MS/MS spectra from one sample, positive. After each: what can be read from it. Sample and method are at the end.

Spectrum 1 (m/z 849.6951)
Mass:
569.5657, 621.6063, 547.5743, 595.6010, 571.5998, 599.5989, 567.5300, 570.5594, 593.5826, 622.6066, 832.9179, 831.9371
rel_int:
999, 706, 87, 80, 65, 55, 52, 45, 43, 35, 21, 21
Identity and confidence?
Best ion formula, uncertain: C53H94NaO6+. Observed at 26.8 min.
Peak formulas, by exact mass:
- m/z 595.6010 C39H79O3+
- m/z 599.5989 C38H79O4+

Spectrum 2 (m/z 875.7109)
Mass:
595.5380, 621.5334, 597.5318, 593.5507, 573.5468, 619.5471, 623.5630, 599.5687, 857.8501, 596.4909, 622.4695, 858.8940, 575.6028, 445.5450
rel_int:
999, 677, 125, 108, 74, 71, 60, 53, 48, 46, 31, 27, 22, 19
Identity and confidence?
Composition C55H96NaO6+; not identified further. This scan alone may not settle the call. Observed at 26.8 min.

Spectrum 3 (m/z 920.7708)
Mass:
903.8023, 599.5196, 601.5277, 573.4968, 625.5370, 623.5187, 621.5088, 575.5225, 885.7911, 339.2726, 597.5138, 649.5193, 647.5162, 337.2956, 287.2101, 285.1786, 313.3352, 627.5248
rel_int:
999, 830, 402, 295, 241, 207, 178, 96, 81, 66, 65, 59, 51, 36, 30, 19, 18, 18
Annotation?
Best ion formula, uncertain: C59H102NO6+. Class: Glycerolipids. Estimated probability 0.88. Observed at 26.9 min.
Peak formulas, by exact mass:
- m/z 599.5196 C43H67O+
- m/z 621.5088 C38H69O6+
- m/z 649.5193 C43H69O4+

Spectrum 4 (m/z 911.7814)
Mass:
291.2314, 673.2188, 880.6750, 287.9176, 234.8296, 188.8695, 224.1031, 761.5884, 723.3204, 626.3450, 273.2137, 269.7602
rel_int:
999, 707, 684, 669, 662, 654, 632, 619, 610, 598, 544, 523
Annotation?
Best ion formula, uncertain: C57H103N2O6+. This ion alone may not settle the call. Observed at 26.9 min.

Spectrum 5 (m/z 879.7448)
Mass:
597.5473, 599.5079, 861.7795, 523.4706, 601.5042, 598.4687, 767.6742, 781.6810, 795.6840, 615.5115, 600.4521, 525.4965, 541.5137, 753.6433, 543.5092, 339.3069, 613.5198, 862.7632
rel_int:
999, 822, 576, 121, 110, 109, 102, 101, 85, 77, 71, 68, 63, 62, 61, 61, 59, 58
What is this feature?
Best ion formula, uncertain: C57H99O6+. Observed at 27.0 min.

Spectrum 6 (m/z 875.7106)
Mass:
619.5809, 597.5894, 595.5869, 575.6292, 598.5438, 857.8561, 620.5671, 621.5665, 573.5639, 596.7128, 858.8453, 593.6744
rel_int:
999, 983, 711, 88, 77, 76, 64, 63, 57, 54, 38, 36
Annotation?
Best ion formula, uncertain: C55H96NaO6+. This scan alone may not settle the call. Observed at 27.0 min.

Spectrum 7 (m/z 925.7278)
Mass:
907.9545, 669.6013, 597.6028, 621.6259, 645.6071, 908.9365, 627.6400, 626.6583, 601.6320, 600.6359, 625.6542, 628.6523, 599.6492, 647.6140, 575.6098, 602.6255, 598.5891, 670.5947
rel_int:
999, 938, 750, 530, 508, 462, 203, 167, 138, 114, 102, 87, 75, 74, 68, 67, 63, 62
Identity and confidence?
Composition C59H98NaO6+; not identified further. This scan alone may not settle the call. Observed at 27.0 min.

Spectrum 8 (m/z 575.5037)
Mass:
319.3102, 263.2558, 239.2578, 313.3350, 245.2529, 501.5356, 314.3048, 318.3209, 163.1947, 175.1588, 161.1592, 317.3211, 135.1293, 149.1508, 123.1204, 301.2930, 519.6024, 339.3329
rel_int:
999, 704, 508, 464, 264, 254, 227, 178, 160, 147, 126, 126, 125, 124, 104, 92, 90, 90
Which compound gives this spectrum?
Composition C37H67O4+; not identified further. This scan alone may not settle the call. Some main peaks are unassigned, so the spectrum may be mixed. Observed at 27.0 min.

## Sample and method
Species: Homo sapiens
Mass spectrometer: LTQ Velos ETD
Study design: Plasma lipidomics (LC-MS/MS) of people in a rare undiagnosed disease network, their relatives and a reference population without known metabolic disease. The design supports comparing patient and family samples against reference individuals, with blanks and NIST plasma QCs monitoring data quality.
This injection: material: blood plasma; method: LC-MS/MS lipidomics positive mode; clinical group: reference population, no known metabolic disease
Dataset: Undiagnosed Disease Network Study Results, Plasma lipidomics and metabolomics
